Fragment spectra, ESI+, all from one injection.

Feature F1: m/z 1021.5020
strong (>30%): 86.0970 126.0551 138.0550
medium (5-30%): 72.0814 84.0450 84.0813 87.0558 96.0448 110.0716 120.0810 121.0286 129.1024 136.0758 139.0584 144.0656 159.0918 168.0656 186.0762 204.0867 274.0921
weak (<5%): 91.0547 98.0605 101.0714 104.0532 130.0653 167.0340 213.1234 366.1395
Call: By mass alone: 168.0656 C8H10NO3+, 159.0918 C10H11N2+, 144.0656 C6H10NO3+, 138.0550 C7H8NO2+, 136.0758 C8H10NO+, 126.0551 C6H8NO2+, 120.0810 C8H10N+, 110.0716 C5H8N3+, 96.0448 C5H6NO+, 87.0558 C3H7N2O+, 86.0970 C5H12N+, 84.0813 C5H10N+, 84.0450 C4H6NO+. Formula: undetermined. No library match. Eluted at 23.4 min.

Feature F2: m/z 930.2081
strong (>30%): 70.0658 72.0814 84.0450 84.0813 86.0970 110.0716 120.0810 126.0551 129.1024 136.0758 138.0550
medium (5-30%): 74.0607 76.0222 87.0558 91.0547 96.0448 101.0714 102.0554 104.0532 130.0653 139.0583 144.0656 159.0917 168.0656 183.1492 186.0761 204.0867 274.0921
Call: By mass alone: 168.0656 C8H10NO3+, 159.0917 C10H11N2+, 144.0656 C6H10NO3+, 138.0550 C7H8NO2+, 136.0758 C8H10NO+, 130.0653 C9H8N+, 126.0551 C6H8NO2+, 120.0810 C8H10N+, 110.0716 C5H8N3+, 102.0554 C4H8NO2+, 101.0714 C4H9N2O+, 96.0448 C5H6NO+, 91.0547 C7H7+, 87.0558 C3H7N2O+, 86.0970 C5H12N+, 84.0813 C5H10N+, 84.0450 C4H6NO+. Formula: undetermined. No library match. Eluted at 25.6 min.

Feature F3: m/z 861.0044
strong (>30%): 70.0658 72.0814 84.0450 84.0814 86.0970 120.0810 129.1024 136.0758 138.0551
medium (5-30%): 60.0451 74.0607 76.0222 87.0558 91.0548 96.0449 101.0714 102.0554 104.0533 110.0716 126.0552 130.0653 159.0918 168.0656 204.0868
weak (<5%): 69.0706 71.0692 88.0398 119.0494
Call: By mass alone: 168.0656 C8H10NO3+, 159.0918 C10H11N2+, 138.0551 C7H8NO2+, 136.0758 C8H10NO+, 130.0653 C9H8N+, 126.0552 C6H8NO2+, 120.0810 C8H10N+, 110.0716 C5H8N3+, 102.0554 C4H8NO2+, 101.0714 C4H9N2O+, 96.0449 C5H6NO+, 91.0548 C7H7+, 87.0558 C3H7N2O+, 86.0970 C5H12N+, 84.0814 C5H10N+, 84.0450 C4H6NO+. Formula: undetermined. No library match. Eluted at 24.8 min.

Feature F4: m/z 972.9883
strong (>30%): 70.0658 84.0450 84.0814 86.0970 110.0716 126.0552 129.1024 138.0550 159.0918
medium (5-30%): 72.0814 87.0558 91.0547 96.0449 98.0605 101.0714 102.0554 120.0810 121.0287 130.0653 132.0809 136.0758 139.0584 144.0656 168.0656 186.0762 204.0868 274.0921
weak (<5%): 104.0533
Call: By mass alone: 168.0656 C8H10NO3+, 159.0918 C10H11N2+, 144.0656 C6H10NO3+, 138.0550 C7H8NO2+, 136.0758 C8H10NO+, 132.0809 C9H10N+, 130.0653 C9H8N+, 126.0552 C6H8NO2+, 120.0810 C8H10N+, 110.0716 C5H8N3+, 102.0554 C4H8NO2+, 101.0714 C4H9N2O+, 98.0605 C5H8NO+, 96.0449 C5H6NO+, 91.0547 C7H7+, 87.0558 C3H7N2O+, 86.0970 C5H12N+, 84.0814 C5H10N+, 84.0450 C4H6NO+. Formula: undetermined. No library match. Eluted at 23.4 min.

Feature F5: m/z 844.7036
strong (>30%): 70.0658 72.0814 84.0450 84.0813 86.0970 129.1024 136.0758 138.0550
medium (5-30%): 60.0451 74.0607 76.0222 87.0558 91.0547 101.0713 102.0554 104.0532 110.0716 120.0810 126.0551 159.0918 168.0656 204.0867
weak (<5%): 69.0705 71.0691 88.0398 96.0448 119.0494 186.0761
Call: By mass alone: 168.0656 C8H10NO3+, 159.0918 C10H11N2+, 138.0550 C7H8NO2+, 136.0758 C8H10NO+, 126.0551 C6H8NO2+, 120.0810 C8H10N+, 110.0716 C5H8N3+, 102.0554 C4H8NO2+, 101.0713 C4H9N2O+, 91.0547 C7H7+, 87.0558 C3H7N2O+, 86.0970 C5H12N+, 84.0813 C5H10N+, 84.0450 C4H6NO+. Formula: undetermined. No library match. Eluted at 24.7 min.

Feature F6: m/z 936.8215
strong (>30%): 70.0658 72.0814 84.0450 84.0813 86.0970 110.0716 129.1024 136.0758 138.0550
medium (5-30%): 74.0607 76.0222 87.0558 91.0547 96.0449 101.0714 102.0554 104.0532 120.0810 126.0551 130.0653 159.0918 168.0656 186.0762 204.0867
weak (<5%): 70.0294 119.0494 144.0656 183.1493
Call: By mass alone: 168.0656 C8H10NO3+, 159.0918 C10H11N2+, 138.0550 C7H8NO2+, 136.0758 C8H10NO+, 130.0653 C9H8N+, 126.0551 C6H8NO2+, 120.0810 C8H10N+, 110.0716 C5H8N3+, 102.0554 C4H8NO2+, 101.0714 C4H9N2O+, 96.0449 C5H6NO+, 91.0547 C7H7+, 87.0558 C3H7N2O+, 86.0970 C5H12N+, 84.0813 C5H10N+, 84.0450 C4H6NO+. Formula: undetermined. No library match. Eluted at 24.5 min.

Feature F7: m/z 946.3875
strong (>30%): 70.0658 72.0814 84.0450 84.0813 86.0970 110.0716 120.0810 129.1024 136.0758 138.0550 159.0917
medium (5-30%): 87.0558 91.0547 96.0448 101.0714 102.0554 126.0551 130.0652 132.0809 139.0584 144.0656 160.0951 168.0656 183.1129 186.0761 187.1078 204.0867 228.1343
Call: By mass alone: 168.0656 C8H10NO3+, 159.0917 C10H11N2+, 144.0656 C6H10NO3+, 138.0550 C7H8NO2+, 136.0758 C8H10NO+, 132.0809 C9H10N+, 130.0652 C9H8N+, 126.0551 C6H8NO2+, 120.0810 C8H10N+, 110.0716 C5H8N3+, 102.0554 C4H8NO2+, 101.0714 C4H9N2O+, 96.0448 C5H6NO+, 91.0547 C7H7+, 87.0558 C3H7N2O+, 86.0970 C5H12N+, 84.0813 C5H10N+, 84.0450 C4H6NO+. Formula: undetermined. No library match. Eluted at 23.1 min.

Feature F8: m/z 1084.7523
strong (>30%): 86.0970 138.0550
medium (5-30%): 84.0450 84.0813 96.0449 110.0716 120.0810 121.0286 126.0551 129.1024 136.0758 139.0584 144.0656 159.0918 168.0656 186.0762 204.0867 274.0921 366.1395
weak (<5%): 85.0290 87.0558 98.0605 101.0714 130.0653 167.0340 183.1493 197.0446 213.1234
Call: By mass alone: 168.0656 C8H10NO3+, 159.0918 C10H11N2+, 144.0656 C6H10NO3+, 138.0550 C7H8NO2+, 136.0758 C8H10NO+, 126.0551 C6H8NO2+, 120.0810 C8H10N+, 110.0716 C5H8N3+, 96.0449 C5H6NO+, 86.0970 C5H12N+, 84.0813 C5H10N+, 84.0450 C4H6NO+. Formula: undetermined. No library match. Eluted at 23.4 min.

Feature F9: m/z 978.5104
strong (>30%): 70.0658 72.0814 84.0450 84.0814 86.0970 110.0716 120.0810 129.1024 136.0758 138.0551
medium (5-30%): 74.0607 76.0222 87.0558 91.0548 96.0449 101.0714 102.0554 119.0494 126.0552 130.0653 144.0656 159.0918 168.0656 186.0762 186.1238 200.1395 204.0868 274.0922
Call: By mass alone: 168.0656 C8H10NO3+, 159.0918 C10H11N2+, 144.0656 C6H10NO3+, 138.0551 C7H8NO2+, 136.0758 C8H10NO+, 130.0653 C9H8N+, 126.0552 C6H8NO2+, 120.0810 C8H10N+, 110.0716 C5H8N3+, 102.0554 C4H8NO2+, 101.0714 C4H9N2O+, 96.0449 C5H6NO+, 91.0548 C7H7+, 87.0558 C3H7N2O+, 86.0970 C5H12N+, 84.0814 C5H10N+, 84.0450 C4H6NO+. Formula: undetermined. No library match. Eluted at 24.5 min.

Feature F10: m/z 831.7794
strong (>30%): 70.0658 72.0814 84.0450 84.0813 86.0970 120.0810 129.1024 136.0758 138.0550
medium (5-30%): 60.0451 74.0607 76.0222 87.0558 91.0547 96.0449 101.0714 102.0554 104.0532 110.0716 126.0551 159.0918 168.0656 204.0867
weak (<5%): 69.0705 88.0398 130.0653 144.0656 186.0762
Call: By mass alone: 168.0656 C8H10NO3+, 159.0918 C10H11N2+, 138.0550 C7H8NO2+, 136.0758 C8H10NO+, 126.0551 C6H8NO2+, 120.0810 C8H10N+, 110.0716 C5H8N3+, 102.0554 C4H8NO2+, 101.0714 C4H9N2O+, 96.0449 C5H6NO+, 91.0547 C7H7+, 87.0558 C3H7N2O+, 86.0970 C5H12N+, 84.0813 C5H10N+, 84.0450 C4H6NO+. Formula: undetermined. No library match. Eluted at 25.0 min.

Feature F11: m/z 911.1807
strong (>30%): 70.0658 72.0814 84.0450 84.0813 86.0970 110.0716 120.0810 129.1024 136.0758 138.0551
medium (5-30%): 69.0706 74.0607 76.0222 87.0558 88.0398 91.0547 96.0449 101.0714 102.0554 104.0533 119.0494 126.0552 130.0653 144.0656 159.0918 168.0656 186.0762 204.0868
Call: By mass alone: 168.0656 C8H10NO3+, 159.0918 C10H11N2+, 144.0656 C6H10NO3+, 138.0551 C7H8NO2+, 136.0758 C8H10NO+, 130.0653 C9H8N+, 126.0552 C6H8NO2+, 120.0810 C8H10N+, 110.0716 C5H8N3+, 102.0554 C4H8NO2+, 101.0714 C4H9N2O+, 96.0449 C5H6NO+, 91.0547 C7H7+, 88.0398 C3H6NO2+, 87.0558 C3H7N2O+, 86.0970 C5H12N+, 84.0813 C5H10N+, 84.0450 C4H6NO+. Formula: undetermined. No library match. Eluted at 25.3 min.

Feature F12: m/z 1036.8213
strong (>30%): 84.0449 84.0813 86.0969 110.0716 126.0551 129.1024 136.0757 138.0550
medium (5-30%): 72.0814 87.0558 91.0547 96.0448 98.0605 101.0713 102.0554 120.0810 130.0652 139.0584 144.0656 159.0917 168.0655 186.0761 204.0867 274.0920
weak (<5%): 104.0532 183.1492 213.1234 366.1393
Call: By mass alone: 168.0655 C8H10NO3+, 159.0917 C10H11N2+, 144.0656 C6H10NO3+, 138.0550 C7H8NO2+, 136.0757 C8H10NO+, 130.0652 C9H8N+, 126.0551 C6H8NO2+, 120.0810 C8H10N+, 110.0716 C5H8N3+, 102.0554 C4H8NO2+, 101.0713 C4H9N2O+, 98.0605 C5H8NO+, 96.0448 C5H6NO+, 91.0547 C7H7+, 87.0558 C3H7N2O+, 86.0969 C5H12N+, 84.0813 C5H10N+, 84.0449 C4H6NO+. Formula: undetermined. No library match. Eluted at 24.2 min.

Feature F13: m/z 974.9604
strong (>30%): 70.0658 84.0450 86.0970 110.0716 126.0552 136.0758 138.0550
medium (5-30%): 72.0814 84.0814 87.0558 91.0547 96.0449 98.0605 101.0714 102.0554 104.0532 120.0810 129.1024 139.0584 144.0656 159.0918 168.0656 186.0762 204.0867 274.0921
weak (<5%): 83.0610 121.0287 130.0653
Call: By mass alone: 168.0656 C8H10NO3+, 159.0918 C10H11N2+, 144.0656 C6H10NO3+, 138.0550 C7H8NO2+, 136.0758 C8H10NO+, 126.0552 C6H8NO2+, 120.0810 C8H10N+, 110.0716 C5H8N3+, 102.0554 C4H8NO2+, 101.0714 C4H9N2O+, 98.0605 C5H8NO+, 96.0449 C5H6NO+, 91.0547 C7H7+, 87.0558 C3H7N2O+, 86.0970 C5H12N+, 84.0814 C5H10N+, 84.0450 C4H6NO+. Formula: undetermined. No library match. Eluted at 22.8 min.

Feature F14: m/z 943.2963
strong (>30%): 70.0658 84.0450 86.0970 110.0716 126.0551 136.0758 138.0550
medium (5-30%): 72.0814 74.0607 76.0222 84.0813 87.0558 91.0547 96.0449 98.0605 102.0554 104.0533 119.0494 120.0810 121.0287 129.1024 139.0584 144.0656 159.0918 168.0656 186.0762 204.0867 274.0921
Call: By mass alone: 168.0656 C8H10NO3+, 159.0918 C10H11N2+, 144.0656 C6H10NO3+, 138.0550 C7H8NO2+, 136.0758 C8H10NO+, 126.0551 C6H8NO2+, 120.0810 C8H10N+, 110.0716 C5H8N3+, 102.0554 C4H8NO2+, 98.0605 C5H8NO+, 96.0449 C5H6NO+, 91.0547 C7H7+, 87.0558 C3H7N2O+, 86.0970 C5H12N+, 84.0813 C5H10N+, 84.0450 C4H6NO+. Formula: undetermined. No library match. Eluted at 22.7 min.

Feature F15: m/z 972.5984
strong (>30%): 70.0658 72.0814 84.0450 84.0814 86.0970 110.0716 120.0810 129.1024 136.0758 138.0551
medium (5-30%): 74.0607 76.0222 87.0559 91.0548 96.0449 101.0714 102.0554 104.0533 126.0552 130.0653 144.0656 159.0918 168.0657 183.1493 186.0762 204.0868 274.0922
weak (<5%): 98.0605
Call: By mass alone: 168.0657 C8H10NO3+, 159.0918 C10H11N2+, 144.0656 C6H10NO3+, 138.0551 C7H8NO2+, 136.0758 C8H10NO+, 130.0653 C9H8N+, 126.0552 C6H8NO2+, 120.0810 C8H10N+, 110.0716 C5H8N3+, 102.0554 C4H8NO2+, 101.0714 C4H9N2O+, 96.0449 C5H6NO+, 91.0548 C7H7+, 87.0559 C3H7N2O+, 86.0970 C5H12N+, 84.0814 C5H10N+, 84.0450 C4H6NO+. Formula: undetermined. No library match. Eluted at 24.8 min.

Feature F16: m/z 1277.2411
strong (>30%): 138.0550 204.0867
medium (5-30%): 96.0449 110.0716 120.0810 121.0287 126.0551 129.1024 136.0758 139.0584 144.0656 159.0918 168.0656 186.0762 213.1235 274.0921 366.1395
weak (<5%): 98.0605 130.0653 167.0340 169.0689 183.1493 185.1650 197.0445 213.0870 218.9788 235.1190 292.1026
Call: By mass alone: 168.0656 C8H10NO3+, 159.0918 C10H11N2+, 144.0656 C6H10NO3+, 138.0550 C7H8NO2+, 136.0758 C8H10NO+, 126.0551 C6H8NO2+, 120.0810 C8H10N+, 110.0716 C5H8N3+, 96.0449 C5H6NO+. Formula: undetermined. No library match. Eluted at 24.5 min.

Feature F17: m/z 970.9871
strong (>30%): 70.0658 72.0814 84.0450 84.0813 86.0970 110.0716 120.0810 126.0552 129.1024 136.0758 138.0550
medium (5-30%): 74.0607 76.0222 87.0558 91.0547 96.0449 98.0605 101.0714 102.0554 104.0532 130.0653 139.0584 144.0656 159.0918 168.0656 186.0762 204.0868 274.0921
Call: By mass alone: 168.0656 C8H10NO3+, 159.0918 C10H11N2+, 144.0656 C6H10NO3+, 138.0550 C7H8NO2+, 136.0758 C8H10NO+, 130.0653 C9H8N+, 126.0552 C6H8NO2+, 120.0810 C8H10N+, 110.0716 C5H8N3+, 102.0554 C4H8NO2+, 101.0714 C4H9N2O+, 98.0605 C5H8NO+, 96.0449 C5H6NO+, 91.0547 C7H7+, 87.0558 C3H7N2O+, 86.0970 C5H12N+, 84.0813 C5H10N+, 84.0450 C4H6NO+. Formula: undetermined. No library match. Eluted at 25.3 min.

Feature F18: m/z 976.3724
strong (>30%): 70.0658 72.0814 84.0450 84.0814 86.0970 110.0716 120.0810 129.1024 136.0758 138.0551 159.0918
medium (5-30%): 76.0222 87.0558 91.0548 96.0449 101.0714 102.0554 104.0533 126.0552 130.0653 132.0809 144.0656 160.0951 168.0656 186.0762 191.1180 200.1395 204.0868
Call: By mass alone: 168.0656 C8H10NO3+, 159.0918 C10H11N2+, 144.0656 C6H10NO3+, 138.0551 C7H8NO2+, 136.0758 C8H10NO+, 132.0809 C9H10N+, 130.0653 C9H8N+, 126.0552 C6H8NO2+, 120.0810 C8H10N+, 110.0716 C5H8N3+, 102.0554 C4H8NO2+, 101.0714 C4H9N2O+, 96.0449 C5H6NO+, 91.0548 C7H7+, 87.0558 C3H7N2O+, 86.0970 C5H12N+, 84.0814 C5H10N+, 84.0450 C4H6NO+. Formula: undetermined. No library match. Eluted at 23.9 min.

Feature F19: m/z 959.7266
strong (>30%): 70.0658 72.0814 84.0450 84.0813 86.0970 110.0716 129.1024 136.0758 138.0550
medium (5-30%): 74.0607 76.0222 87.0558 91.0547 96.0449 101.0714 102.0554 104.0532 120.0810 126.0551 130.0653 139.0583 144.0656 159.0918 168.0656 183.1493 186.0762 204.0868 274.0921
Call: By mass alone: 168.0656 C8H10NO3+, 159.0918 C10H11N2+, 144.0656 C6H10NO3+, 138.0550 C7H8NO2+, 136.0758 C8H10NO+, 130.0653 C9H8N+, 126.0551 C6H8NO2+, 120.0810 C8H10N+, 110.0716 C5H8N3+, 102.0554 C4H8NO2+, 101.0714 C4H9N2O+, 96.0449 C5H6NO+, 91.0547 C7H7+, 87.0558 C3H7N2O+, 86.0970 C5H12N+, 84.0813 C5H10N+, 84.0450 C4H6NO+. Formula: undetermined. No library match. Eluted at 25.1 min.

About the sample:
Species: Vipera
Instrument: Q Exactive HF
Preparation in this study: Venom samples analysed native or reduced with TCEP; top-down LC-MS/MS on Q Exactive HF.
Sample: material: venom; treatment: reduced with TCEP
Title: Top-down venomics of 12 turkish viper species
